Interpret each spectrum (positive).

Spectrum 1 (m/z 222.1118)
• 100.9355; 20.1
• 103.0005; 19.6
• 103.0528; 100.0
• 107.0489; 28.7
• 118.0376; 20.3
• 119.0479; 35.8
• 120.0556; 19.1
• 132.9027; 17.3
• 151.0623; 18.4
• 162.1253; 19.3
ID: Best ion formula, uncertain: C12H16NO3+. Retention time: 39.5 min.

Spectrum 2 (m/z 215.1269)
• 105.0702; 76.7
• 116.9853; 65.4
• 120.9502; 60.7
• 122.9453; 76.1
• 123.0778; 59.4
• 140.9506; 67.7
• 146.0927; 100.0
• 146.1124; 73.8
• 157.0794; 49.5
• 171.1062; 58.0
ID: Formula: undetermined. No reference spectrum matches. Retention time: 39.8 min.

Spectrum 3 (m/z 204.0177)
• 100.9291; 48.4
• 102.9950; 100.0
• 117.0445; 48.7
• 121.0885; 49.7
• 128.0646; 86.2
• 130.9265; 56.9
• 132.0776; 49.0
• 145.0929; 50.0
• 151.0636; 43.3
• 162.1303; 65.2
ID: Formula: undetermined. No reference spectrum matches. Retention time: 40.0 min.

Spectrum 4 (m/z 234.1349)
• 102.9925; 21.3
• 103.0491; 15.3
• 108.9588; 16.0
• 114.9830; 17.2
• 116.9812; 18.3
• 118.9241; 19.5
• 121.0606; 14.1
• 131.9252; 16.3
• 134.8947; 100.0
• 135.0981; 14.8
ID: Formula: undetermined. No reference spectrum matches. Retention time: 39.7 min.

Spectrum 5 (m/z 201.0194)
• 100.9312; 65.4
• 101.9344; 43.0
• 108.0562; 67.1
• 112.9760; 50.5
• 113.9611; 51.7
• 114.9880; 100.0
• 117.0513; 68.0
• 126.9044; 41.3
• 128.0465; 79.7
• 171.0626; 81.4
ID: Best ion formula, uncertain: C9H7ClN2Na+. Much of the strong signal is not assigned to this ion. Retention time: 39.3 min.

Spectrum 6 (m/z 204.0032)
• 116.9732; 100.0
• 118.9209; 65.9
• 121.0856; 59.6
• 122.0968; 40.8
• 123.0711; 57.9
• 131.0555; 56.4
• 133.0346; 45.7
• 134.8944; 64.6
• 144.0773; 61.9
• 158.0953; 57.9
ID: Formula: undetermined. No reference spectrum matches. Retention time: 39.4 min.

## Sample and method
Listed for the study as a whole: rat, mouse
Instrument: 6530 QTOF/MS
Preparation in this study: Plasma samples from orally dosed animals analysed by LC-MS/MS on an Agilent 6530 QTOF.
Sample metadata: material: plasma
Dataset: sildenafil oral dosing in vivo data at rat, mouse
